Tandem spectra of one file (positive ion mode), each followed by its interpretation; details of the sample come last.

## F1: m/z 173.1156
92.999 (4), 95.084 (24, C7H11+), 95.102 (7), 95.115 (10), 96.087 (9), 109.102 (24, C8H13+), 109.132 (9), 113.059 (12, C6H9O2+), 113.097 (7, C7H13O+), 119.081 (6), 125.085 (7), 127.085 (5), 127.112 (8, C8H15O+), 131.003 (7), 137.094 (9, C9H13O+), 148.974 (5), 155.106 (100, C9H15O2+), 155.805 (4), 156.109 (22), 173.118 (8, precursor)
What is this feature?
Likely formula C9H16O3 ([M+H]+, ion C9H17O3+). A better scan would help confirm this. (p = 0.83). RT 3.8 min.
Ranked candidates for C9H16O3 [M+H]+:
  4-oxononanoic acid, CCCCCC(=O)CCC(=O)O (0.16)
  6-(2-hydroxybutyl)oxan-2-one, CCC(O)CC1CCCC(=O)O1 (0.05)
  other (0.79)

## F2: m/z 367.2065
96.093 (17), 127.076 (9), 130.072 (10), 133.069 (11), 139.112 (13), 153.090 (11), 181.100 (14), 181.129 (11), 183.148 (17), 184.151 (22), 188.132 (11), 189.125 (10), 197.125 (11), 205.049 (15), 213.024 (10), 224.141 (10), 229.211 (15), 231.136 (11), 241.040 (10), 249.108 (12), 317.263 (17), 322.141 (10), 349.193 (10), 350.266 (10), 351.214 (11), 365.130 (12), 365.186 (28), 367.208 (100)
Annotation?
Ion formula probably C18H32NaO6+. This ion alone may not settle the call. RT 3.2 min.

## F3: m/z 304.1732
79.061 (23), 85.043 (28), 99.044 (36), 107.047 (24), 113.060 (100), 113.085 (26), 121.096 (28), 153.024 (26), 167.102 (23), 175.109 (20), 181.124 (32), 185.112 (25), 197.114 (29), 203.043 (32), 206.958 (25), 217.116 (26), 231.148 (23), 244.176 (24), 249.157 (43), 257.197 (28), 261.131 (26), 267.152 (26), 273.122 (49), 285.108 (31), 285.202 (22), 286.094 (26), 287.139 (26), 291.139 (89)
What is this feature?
Ion formula probably C14H26NO6+. This spectrum alone may not be enough to confirm it. Much of the strong signal is not assigned to this ion. RT 3.2 min.

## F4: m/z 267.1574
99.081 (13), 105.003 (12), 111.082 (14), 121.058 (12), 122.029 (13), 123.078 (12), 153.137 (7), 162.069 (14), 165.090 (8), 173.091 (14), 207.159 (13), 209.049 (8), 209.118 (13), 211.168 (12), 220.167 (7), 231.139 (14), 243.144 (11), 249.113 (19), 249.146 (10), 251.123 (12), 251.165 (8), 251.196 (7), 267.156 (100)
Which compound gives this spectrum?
The ion is C15H23O4+. A better scan would help confirm this. RT 3.5 min.

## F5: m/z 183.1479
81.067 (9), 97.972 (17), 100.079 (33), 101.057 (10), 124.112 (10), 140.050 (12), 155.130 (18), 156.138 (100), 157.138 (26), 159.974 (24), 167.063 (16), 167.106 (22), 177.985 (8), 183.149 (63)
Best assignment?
The ion is C10H19N2O+. A better scan would help confirm this. RT 3.3 min.

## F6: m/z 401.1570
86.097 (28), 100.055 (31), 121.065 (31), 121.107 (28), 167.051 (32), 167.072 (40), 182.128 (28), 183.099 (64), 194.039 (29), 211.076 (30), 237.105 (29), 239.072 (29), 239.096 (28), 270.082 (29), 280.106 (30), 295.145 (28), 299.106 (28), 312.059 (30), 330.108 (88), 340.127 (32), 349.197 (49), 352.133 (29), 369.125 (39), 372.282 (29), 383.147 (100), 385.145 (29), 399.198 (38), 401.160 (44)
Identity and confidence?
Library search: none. Tentative formulas, best first: C21H20F3N4O+ (81% of fragment height). If right, neutral C21H19F3N4O, [M+H]+. Assuming C21H20F3N4O+: peaks explained: 383.147 C21H18F3N4+, 330.108 C19H15F3NO+, 299.106 C19H14F3+, 280.106 C14H13F3N3+, 239.096 C15H12FN2+, 211.076 C12H10F3+, 167.051 C12H7O+, 121.065 C8H9O+, 100.055 C5H7FN+, 86.097 C5H12N+. Losses from the precursor: H2O to 383.147. RT 3.7 min.

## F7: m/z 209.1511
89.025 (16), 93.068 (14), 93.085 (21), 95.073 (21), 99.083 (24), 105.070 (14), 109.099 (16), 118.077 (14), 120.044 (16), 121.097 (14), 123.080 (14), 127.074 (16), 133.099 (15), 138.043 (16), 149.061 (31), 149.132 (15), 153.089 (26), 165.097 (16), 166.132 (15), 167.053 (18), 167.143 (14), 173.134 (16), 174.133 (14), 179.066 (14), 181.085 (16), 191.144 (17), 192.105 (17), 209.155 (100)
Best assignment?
The ion is C13H21O2+. A better scan would help confirm this. Much of the strong signal is not assigned to this ion. RT 3.5 min.

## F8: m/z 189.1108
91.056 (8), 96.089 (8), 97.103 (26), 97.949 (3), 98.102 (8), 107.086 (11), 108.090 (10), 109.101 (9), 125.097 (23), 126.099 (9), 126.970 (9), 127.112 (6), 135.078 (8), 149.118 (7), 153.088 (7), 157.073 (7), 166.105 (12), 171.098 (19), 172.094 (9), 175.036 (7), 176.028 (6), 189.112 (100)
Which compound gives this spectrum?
Likely formula C9H16O4 ([M+H]+, ion C9H17O4+). RT 3.1 min.

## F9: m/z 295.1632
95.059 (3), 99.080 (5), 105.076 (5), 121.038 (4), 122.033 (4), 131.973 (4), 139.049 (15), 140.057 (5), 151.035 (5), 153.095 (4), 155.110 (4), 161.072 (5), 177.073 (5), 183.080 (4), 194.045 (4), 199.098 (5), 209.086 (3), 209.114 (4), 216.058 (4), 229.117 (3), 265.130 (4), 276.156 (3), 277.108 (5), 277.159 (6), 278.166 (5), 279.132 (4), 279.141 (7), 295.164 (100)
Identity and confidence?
The ion is C15H23N2O4+. A better scan would help confirm this. RT 3.1 min.

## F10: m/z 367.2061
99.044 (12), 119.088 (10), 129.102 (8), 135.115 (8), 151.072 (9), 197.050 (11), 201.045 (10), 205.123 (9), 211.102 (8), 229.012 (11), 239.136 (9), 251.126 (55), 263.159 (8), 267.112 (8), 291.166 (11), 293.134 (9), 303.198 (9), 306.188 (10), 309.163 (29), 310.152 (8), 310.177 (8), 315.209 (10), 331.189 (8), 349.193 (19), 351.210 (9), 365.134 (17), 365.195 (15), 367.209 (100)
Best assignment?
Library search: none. No formula scored well. Losses from the precursor: H2O to 349.193, 2 H2O to 331.189. RT 3.4 min.

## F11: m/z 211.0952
82.073 (2), 95.047 (1), 105.033 (35, C7H5O+ benzoyl), 106.036 (10), 106.054 (2), 110.104 (2), 117.136 (1), 123.045 (2), 124.052 (2), 148.933 (1), 148.991 (1), 149.015 (2), 149.060 (100, C9H9O2+), 149.101 (3), 149.137 (2), 150.063 (10), 151.106 (2), 159.119 (1), 166.058 (1), 175.112 (1), 193.114 (2), 193.164 (2), 194.158 (1), 195.097 (2), 195.120 (2), 195.139 (1), 211.097 (5, precursor)
Best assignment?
[M+H]+ of C11H14O4, probably 2-(2-Hydroxyethoxy)ethyl benzoate, O=C(OCCOCCO)c1ccccc1. Class: Benzene and substituted derivatives. A better scan would help confirm this. (p = 0.76). RT 3.3 min.
Ranked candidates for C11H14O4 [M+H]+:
  2-(2-Hydroxyethoxy)ethyl benzoate, O=C(OCCOCCO)c1ccccc1 (0.76)
  other (0.24)

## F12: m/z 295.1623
91.056 (4, C7H7+), 105.052 (5), 107.086 (6, C8H11+), 115.110 (3), 116.011 (4), 117.054 (4, C5H9O3+), 120.094 (4), 121.037 (8), 122.029 (3), 135.083 (5), 137.096 (4, C9H13O+), 139.051 (34, C6H7N2O2+), 139.111 (3, C9H15O+), 140.053 (3), 140.108 (6, C8H14NO+), 155.083 (3, C7H11N2O2+), 160.062 (4), 161.062 (4, C10H9O2+), 173.062 (4), 177.009 (4), 179.103 (4, C6H15N2O4+), 197.164 (3, C11H21N2O+), 243.141 (3), 273.111 (4), 277.151 (4), 279.160 (3), 293.245 (5), 295.164 (100, precursor)
What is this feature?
Ion formula probably C15H23N2O4+. A better scan would help confirm this. (p = 0.67). RT 3.0 min.

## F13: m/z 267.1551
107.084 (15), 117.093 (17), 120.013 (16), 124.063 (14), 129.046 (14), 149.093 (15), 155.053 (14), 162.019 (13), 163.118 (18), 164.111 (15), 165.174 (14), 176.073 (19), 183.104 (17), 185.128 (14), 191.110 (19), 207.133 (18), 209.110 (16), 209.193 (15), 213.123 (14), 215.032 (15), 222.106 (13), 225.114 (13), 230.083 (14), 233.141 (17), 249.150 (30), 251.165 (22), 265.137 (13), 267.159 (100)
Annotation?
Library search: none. No formula scored well. Losses from the precursor: 3 H2O to 213.123, C2H4O2 to 207.133. RT 3.7 min.

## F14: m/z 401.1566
167.068 (18), 183.102 (15, C10H15O3+), 205.085 (21, C12H13O3+), 217.087 (27, C13H13O3+), 218.080 (15), 231.078 (18), 261.087 (15), 269.082 (27, C16H13O4+), 272.150 (25), 292.068 (15), 307.097 (16, C19H15O4+), 315.087 (38, C17H15O6+), 316.086 (17), 323.129 (15, C20H19O4+), 329.102 (14, C18H17O6+), 330.109 (53), 331.117 (20, C18H19O6+), 337.103 (16), 339.121 (20, C20H19O5+), 343.116 (25, C19H19O6+), 351.124 (32, C21H19O5+), 352.130 (21), 353.105 (15, C20H17O6+), 369.129 (15), 371.148 (24, C21H23O6+), 383.149 (100, C22H23O6+), 384.150 (38), 401.159 (57, precursor)
Which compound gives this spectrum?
[M+H-H2O]+ of C22H26O8; best candidate, uncertain: syringaresinol, COc1cc(C2OCC3C(c4cc(OC)c(O)c(OC)c4)OCC23)cc(OC)c1O. (p = 0.53). RT 3.1 min.
Ranked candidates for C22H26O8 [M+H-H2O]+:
  syringaresinol, COc1cc(C2OCC3C(c4cc(OC)c(O)c(OC)c4)OCC23)cc(OC)c1O (0.53)
  other (0.47)

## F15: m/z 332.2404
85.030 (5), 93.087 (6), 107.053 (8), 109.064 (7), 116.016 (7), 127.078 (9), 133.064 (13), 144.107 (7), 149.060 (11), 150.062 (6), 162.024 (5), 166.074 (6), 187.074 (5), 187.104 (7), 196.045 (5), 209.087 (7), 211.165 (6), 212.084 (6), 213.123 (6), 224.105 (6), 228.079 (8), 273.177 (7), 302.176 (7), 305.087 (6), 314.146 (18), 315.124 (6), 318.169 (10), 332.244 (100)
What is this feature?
Ion formula probably C17H34NO5+. A better scan would help confirm this. RT 3.7 min.

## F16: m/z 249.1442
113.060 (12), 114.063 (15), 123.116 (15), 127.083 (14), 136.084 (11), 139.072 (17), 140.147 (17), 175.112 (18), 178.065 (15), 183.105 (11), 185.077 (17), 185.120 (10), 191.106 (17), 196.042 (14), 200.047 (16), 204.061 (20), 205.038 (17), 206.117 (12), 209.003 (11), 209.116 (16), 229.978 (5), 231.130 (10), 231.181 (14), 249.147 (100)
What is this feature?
Ion formula probably C13H22NaO3+. This ion alone may not settle the call. RT 3.5 min.

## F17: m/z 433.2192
107.050 (35, C7H7O+), 115.039 (10, C5H7O3+), 131.048 (18, C9H7O+), 133.068 (20), 147.077 (15), 149.060 (15, C9H9O2+), 159.079 (32, C11H11O+), 171.080 (11, C12H11O+), 173.057 (16), 173.092 (15), 181.049 (14, C9H9O4+), 181.081 (10), 185.041 (10), 185.058 (11, C12H9O2+), 185.098 (18, C13H13O+), 187.112 (33, C13H15O+), 189.121 (16), 203.069 (30, C12H11O3+), 307.168 (100, C21H23O2+), 308.174 (53), 317.110 (16), 349.179 (43, C23H25O3+), 350.181 (17), 361.181 (49, C24H25O3+), 362.182 (20), 379.188 (26, C24H27O4+), 380.187 (10), 431.275 (11)
Which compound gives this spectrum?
Likely formula C24H32O7 ([M+H]+, ion C24H33O7+). A better scan would help confirm this. (p = 0.91). RT 3.6 min.

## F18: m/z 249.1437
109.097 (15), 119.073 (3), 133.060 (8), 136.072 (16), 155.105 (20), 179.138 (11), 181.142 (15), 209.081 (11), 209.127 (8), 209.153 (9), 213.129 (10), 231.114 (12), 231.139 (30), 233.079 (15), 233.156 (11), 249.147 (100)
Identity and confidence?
The ion is C13H22NaO3+. This ion alone may not settle the call. Much of the strong signal is not assigned to this ion. RT 3.6 min.

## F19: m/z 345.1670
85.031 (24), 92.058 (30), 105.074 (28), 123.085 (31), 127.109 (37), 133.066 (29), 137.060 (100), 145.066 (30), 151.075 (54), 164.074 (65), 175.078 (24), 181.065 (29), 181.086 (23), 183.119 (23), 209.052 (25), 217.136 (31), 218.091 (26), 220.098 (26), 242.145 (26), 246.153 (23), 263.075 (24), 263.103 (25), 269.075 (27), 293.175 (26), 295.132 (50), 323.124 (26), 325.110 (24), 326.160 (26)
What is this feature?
The ion is C20H25O5+. A better scan would help confirm this. Much of the strong signal is not assigned to this ion. RT 3.0 min.

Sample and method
Sample origin: Homo sapiens
Acquired on: maXis
Run details: time: Week 3; material: skin swab, armpit; method: reverse phase C18, positive ESI, Maxis Impact II; clinical group: healthy
Project: Lululemon clothes study
Keywords: clothes, beauty
Accession: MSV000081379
